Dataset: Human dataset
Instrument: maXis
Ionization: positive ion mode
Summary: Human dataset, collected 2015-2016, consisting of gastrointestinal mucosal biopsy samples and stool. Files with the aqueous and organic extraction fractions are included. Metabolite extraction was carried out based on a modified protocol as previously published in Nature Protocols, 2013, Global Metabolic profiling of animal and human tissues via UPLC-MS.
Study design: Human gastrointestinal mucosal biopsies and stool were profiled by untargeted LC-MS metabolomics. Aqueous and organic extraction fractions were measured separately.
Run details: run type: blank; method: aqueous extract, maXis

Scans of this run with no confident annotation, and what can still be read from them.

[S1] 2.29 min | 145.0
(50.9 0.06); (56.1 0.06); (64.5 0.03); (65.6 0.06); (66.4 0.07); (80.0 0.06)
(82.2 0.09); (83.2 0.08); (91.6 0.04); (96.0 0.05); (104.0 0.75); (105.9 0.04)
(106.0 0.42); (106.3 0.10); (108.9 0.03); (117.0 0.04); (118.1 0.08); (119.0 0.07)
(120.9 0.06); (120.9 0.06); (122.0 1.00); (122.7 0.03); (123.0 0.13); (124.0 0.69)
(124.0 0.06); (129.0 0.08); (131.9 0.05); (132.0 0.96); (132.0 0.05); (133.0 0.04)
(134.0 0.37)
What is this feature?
Likely inorganic or metal-containing ion. A better scan would help confirm this.

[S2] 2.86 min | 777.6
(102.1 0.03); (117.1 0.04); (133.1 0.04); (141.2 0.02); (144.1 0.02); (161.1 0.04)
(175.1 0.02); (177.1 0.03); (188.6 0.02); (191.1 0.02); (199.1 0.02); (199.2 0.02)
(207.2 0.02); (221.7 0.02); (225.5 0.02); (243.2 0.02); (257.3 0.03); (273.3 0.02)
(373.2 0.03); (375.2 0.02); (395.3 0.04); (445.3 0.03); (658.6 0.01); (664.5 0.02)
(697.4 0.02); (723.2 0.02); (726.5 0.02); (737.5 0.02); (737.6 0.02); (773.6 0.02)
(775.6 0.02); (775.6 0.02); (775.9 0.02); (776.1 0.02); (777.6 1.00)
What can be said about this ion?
Best ion formula, uncertain: C42H86N2O8P+. This ion alone may not settle the call.

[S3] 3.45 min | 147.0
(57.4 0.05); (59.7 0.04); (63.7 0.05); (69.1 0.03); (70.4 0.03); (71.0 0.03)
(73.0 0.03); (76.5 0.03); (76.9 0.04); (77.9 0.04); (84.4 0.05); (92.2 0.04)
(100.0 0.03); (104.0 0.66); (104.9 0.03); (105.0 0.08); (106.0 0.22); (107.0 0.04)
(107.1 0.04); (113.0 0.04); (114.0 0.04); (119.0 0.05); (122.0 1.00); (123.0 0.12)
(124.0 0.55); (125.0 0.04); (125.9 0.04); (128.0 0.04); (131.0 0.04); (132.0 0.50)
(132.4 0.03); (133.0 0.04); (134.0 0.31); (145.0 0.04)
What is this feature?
Likely inorganic or metal-containing ion. A better scan would help confirm this.
